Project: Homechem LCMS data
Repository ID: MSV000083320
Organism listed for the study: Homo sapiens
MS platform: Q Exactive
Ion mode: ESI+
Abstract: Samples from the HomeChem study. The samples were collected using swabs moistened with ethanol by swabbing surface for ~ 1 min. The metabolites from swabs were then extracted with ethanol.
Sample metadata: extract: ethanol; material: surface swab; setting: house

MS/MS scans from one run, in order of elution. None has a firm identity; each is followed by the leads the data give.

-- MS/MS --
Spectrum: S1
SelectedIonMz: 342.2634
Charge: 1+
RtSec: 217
79.055, 15.0% "C6H7+"
81.070, 36.8% "C6H9+"
82.073, 12.5%
83.049, 16.9% "C5H7O+"
84.081, 13.8% "C5H10N+"
85.065, 15.3% "C5H9O+"
95.085, 21.7% "C7H11+"
97.065, 15.8% "C6H9O+"
99.044, 20.5% "C5H7O2+"
107.085, 17.6% "C8H11+"
109.065, 34.7% "C7H9O+"
111.080, 17.4% "C7H11O+"
119.086, 13.9% "C9H11+"
123.117, 34.2% "C9H15+"
124.120, 42.1%
125.096, 13.9% "C8H13O+"
131.086, 14.3% "C10H11+"
140.143, 24.4% "C9H18N+"
141.146, 20.0%
161.095, 12.3% "C11H13O+"
181.050, 100.0%
333.355, 11.9%
Call: Tentative composition C19H36NO4+.

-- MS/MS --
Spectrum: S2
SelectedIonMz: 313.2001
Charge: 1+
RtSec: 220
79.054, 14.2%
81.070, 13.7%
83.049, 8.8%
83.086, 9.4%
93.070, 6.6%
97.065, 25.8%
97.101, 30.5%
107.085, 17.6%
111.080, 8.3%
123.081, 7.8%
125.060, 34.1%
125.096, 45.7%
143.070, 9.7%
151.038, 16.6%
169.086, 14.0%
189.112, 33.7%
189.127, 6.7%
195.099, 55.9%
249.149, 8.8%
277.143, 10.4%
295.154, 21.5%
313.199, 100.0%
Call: Small ions: 143.070 C7H11O3+, 125.096 C8H13O+, 125.060 C7H9O2+, 123.081 C8H11O+, 111.080 C7H11O+, 107.085 C8H11+, 97.101 C7H13+, 97.065 C6H9O+, 93.070 C7H9+, 83.086 C6H11+, 83.049 C5H7O+, 81.070 C6H9+, 79.054 C6H7+. No confident formula. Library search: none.

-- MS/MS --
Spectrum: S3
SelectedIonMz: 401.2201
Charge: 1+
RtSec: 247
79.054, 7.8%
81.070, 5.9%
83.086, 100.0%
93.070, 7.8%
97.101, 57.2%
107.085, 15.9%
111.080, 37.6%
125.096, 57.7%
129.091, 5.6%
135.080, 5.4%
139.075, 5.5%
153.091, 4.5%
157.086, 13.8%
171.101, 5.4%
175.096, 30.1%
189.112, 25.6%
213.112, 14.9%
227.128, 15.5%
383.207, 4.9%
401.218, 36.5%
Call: Small ions: 171.101 C9H15O3+, 157.086 C8H13O3+, 135.080 C9H11O+, 129.091 C7H13O2+, 125.096 C8H13O+, 111.080 C7H11O+, 107.085 C8H11+, 97.101 C7H13+, 93.070 C7H9+, 83.086 C6H11+, 81.070 C6H9+, 79.054 C6H7+. Ranked ion formulas (unconfirmed): C19H34N2O5P+ (97% of fragment height). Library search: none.

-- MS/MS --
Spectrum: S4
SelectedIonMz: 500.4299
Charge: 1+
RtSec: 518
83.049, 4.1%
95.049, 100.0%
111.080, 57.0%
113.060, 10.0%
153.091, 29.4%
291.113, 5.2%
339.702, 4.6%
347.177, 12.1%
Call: Ranked ion formulas (unconfirmed): C29H58NO5+ (78% of fragment height). If C29H58NO5+: peaks explained: 153.091 C9H13O2+, 113.060 C6H9O2+, 111.080 C7H11O+, 95.049 C6H7O+, 83.049 C5H7O+. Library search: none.
